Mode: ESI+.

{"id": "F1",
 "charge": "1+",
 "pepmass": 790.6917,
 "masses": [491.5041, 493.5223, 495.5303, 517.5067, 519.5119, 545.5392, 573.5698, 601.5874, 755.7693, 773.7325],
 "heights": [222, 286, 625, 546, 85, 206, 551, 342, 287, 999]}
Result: The ion is C49H92NO6+. This scan alone may not settle the call. RT = 26.2 min

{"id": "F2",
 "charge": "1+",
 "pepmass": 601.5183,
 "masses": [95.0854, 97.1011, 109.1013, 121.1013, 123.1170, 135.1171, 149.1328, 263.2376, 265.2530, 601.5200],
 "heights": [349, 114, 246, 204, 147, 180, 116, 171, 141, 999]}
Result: Ion formula probably C39H69O4+. Confidence 0.85. RT = 27.3 min.
Annotated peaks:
- m/z 601.5200 C39H69O4+ (precursor)
- m/z 265.2530 C18H33O+
- m/z 263.2376 C18H31O+
- m/z 149.1328 C11H17+
- m/z 135.1171 C10H15+
- m/z 123.1170 C9H15+
- m/z 121.1013 C9H13+
- m/z 109.1013 C8H13+
- m/z 97.1011 C7H13+
- m/z 95.0854 C7H11+

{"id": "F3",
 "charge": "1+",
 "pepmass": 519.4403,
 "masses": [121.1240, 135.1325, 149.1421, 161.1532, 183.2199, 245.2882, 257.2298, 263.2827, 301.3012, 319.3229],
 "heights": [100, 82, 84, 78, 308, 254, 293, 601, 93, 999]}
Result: The ion is C33H59O4+. This scan alone may not settle the call. RT = 26.7 min

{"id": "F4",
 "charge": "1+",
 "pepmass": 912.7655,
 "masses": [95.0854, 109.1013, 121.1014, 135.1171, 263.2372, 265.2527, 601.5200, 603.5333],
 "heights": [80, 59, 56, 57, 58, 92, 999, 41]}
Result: Ion formula probably C57H102NO7+. RT = 26.4 min.
Annotated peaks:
- m/z 603.5333 C39H71O4+
- m/z 601.5200 C39H69O4+
- m/z 265.2527 C18H33O+
- m/z 263.2372 C18H31O+
- m/z 135.1171 C10H15+
- m/z 121.1014 C9H13+
- m/z 109.1013 C8H13+
- m/z 95.0854 C7H11+

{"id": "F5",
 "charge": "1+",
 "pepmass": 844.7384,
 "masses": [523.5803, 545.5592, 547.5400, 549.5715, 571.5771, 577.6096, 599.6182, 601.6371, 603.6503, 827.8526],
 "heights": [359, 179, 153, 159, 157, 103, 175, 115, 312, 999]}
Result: Ion formula probably C53H98NO6+. RT = 27.1 min

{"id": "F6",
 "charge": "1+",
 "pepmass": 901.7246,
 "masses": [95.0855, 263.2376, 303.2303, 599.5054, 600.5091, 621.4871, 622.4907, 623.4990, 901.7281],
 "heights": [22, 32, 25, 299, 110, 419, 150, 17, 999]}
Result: Ion formula probably C57H98NaO6+. RT = 26.9 min.
Annotated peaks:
- m/z 901.7281 C57H98NaO6+ (precursor)
- m/z 623.4990 C39H68NaO4+
- m/z 599.5054 C39H67O4+
- m/z 303.2303 C18H32NaO2+
- m/z 263.2376 C18H31O+
- m/z 95.0855 C7H11+

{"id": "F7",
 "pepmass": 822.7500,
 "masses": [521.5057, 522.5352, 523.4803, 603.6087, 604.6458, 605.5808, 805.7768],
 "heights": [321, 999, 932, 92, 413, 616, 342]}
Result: Ion formula probably C51H100NO6+. This scan alone may not settle the call. RT = 27.2 min

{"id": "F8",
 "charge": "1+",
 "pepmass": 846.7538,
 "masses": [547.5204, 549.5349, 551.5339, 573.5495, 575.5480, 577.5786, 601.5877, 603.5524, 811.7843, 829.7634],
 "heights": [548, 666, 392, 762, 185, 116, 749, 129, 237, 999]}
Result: Ion formula probably C53H100NO6+. RT = 27.4 min

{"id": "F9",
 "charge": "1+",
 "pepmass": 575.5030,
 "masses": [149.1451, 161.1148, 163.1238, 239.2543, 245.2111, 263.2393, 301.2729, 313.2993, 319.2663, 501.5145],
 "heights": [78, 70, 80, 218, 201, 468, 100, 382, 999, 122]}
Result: The ion is C37H67O4+. This scan alone may not settle the call. RT = 26.7 min

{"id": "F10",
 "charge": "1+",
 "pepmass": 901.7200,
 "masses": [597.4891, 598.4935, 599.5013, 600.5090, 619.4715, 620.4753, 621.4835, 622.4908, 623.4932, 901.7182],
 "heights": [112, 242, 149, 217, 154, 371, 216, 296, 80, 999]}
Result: Ion formula probably C57H98NaO6+. RT = 26.5 min.
Annotated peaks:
- m/z 901.7182 C57H98NaO6+ (precursor)
- m/z 622.4908 C39H67NaO4+•
- m/z 621.4835 C39H66NaO4+
- m/z 620.4753 C39H65NaO4+•
- m/z 597.4891 C39H65O4+

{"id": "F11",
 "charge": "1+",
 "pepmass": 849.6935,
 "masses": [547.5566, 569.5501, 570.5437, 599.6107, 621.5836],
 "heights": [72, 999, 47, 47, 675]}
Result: Ion formula probably C53H94NaO6+. RT = 26.8 min.
Annotated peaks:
- m/z 621.5836 C40H77O4+
- m/z 569.5501 C36H73O4+

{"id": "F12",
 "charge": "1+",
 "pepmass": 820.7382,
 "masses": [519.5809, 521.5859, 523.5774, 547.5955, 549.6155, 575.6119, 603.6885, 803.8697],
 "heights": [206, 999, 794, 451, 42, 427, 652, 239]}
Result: The ion is C51H98NO6+. This scan alone may not settle the call. RT = 27.3 min

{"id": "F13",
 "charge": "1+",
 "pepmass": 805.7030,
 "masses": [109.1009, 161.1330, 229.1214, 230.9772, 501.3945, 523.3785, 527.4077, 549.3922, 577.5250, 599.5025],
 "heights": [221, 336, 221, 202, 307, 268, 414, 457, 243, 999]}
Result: Ion formula probably C49H93N2O6+. This ion alone may not settle the call. RT = 26.1 min

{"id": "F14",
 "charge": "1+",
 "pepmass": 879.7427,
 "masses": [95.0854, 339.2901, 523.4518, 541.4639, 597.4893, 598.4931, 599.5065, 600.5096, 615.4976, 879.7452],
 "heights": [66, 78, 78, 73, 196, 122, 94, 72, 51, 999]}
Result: Ion formula probably C57H99O6+. RT = 26.9 min.
Annotated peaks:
- m/z 879.7452 C57H99O6+ (precursor)
- m/z 615.4976 C39H67O5+
- m/z 600.5096 C39H68O4+•
- m/z 599.5065 C39H67O4+
- m/z 597.4893 C39H65O4+
- m/z 541.4639 C36H61O3+
- m/z 523.4518 C36H59O2+
- m/z 339.2901 C21H39O3+
- m/z 95.0854 C7H11+

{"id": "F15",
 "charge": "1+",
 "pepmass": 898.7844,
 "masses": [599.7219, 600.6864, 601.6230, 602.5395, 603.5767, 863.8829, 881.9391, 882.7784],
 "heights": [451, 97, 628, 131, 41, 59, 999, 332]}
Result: Ion formula probably C57H104NO6+. Some main peaks are unassigned, so the spectrum may be mixed. RT = 27.3 min

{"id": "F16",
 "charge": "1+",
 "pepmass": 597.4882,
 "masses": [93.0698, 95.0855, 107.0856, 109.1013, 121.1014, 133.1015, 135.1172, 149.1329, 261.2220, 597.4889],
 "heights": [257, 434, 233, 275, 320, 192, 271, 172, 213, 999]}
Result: Likely formula C39H66O5 ([M+H-H2O]+, ion C39H65O4+). Class: Glycerolipids. Confidence 0.88. RT = 26.5 min.
Annotated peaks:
- m/z 597.4889 C39H65O4+ (precursor)
- m/z 261.2220 C18H29O+
- m/z 149.1329 C11H17+
- m/z 135.1172 C10H15+
- m/z 133.1015 C10H13+
- m/z 121.1014 C9H13+
- m/z 109.1013 C8H13+
- m/z 107.0856 C8H11+
- m/z 95.0855 C7H11+
- m/z 93.0698 C7H9+

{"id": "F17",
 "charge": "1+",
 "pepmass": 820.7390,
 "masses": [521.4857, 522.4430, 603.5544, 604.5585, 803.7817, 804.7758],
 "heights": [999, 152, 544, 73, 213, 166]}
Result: The ion is C51H98NO6+. This scan alone may not settle the call. Some main peaks are unassigned, so the spectrum may be mixed. RT = 27.1 min

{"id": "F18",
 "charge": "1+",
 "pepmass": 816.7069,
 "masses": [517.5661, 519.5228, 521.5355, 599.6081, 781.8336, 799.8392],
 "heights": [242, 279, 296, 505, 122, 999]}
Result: Ion formula probably C51H94NO6+. This scan alone may not settle the call. RT = 26.3 min

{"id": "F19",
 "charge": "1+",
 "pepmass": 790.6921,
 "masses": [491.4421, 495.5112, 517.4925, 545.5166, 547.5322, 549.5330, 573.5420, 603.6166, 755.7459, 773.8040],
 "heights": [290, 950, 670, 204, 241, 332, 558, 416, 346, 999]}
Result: Ion formula probably C49H92NO6+. RT = 26.4 min

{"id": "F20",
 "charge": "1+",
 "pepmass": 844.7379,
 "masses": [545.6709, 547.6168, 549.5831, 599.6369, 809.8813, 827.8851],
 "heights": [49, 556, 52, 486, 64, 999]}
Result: Ion formula probably C53H98NO6+. Confidence 0.72. RT = 26.8 min.
Annotated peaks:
- m/z 547.6168 C39H79+

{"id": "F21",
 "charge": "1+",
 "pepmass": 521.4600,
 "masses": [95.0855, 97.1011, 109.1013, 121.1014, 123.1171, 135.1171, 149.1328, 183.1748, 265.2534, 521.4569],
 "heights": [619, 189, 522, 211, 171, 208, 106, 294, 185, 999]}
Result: Fragments with one fitting formula: 149.1328 C11H17+, 135.1171 C10H15+, 123.1171 C9H15+, 121.1014 C9H13+, 109.1013 C8H13+, 97.1011 C7H13+, 95.0855 C7H11+. Formula: undetermined. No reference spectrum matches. RT = 26.3 min

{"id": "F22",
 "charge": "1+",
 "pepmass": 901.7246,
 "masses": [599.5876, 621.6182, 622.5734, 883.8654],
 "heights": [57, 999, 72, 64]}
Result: Ion formula probably C57H98NaO6+. RT = 26.9 min.
Annotated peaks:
- m/z 621.6182 C41H81O3+

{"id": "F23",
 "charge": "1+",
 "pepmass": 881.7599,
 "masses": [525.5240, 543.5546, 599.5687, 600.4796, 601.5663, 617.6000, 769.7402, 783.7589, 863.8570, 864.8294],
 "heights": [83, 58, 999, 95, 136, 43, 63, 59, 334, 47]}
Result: Ion formula probably C57H101O6+. Some main peaks are unassigned, so the spectrum may be mixed. RT = 27.4 min

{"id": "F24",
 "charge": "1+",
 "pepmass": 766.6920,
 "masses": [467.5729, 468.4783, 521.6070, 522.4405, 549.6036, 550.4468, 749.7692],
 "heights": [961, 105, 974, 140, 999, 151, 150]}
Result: Ion formula probably C47H92NO6+. RT = 26.6 min

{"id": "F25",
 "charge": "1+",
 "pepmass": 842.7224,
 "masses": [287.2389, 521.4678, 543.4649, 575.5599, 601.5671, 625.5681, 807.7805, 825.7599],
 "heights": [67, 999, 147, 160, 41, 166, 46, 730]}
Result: Ion formula probably C53H96NO6+. RT = 26.6 min

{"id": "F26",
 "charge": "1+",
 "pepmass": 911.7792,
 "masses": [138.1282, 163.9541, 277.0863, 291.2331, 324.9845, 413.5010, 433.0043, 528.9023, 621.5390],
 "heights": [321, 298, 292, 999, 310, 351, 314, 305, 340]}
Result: Ion formula probably C57H103N2O6+. This ion alone may not settle the call. Confidence 0.86. RT = 26.9 min.
Annotated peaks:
- m/z 621.5390 C41H69N2O2+
- m/z 291.2331 C19H31O2+
- m/z 277.0863 C18H13O3+
- m/z 138.1282 C9H16N+

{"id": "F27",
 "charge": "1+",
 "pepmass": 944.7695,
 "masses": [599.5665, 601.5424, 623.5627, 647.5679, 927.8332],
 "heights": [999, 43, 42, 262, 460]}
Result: Ion formula probably C61H102NO6+. Confidence 0.75. RT = 26.5 min.
Annotated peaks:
- m/z 623.5627 C39H75O5+
- m/z 601.5424 C36H73O6+
- m/z 599.5665 C40H73NO2+•

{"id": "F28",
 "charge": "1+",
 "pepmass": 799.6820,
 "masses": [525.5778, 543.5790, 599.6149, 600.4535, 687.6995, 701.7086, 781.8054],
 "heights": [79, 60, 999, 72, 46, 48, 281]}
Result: Ion formula probably C51H91O6+. This ion alone may not settle the call. Confidence 0.67. RT = 26.2 min.
Annotated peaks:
- m/z 599.6149 C42H79O+

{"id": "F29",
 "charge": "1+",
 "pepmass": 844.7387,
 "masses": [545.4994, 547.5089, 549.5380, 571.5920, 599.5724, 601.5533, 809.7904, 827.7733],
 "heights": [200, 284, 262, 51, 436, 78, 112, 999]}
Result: Ion formula probably C53H98NO6+. RT = 26.9 min

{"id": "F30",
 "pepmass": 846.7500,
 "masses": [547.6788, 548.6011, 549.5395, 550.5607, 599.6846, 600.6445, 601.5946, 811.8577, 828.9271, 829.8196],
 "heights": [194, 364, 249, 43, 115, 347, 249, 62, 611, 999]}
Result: Ion formula probably C53H98NO6+. The selected precursor is its M+2 isotope peak. RT = 26.8 min

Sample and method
Species: Homo sapiens
MS platform: LTQ Velos ETD
This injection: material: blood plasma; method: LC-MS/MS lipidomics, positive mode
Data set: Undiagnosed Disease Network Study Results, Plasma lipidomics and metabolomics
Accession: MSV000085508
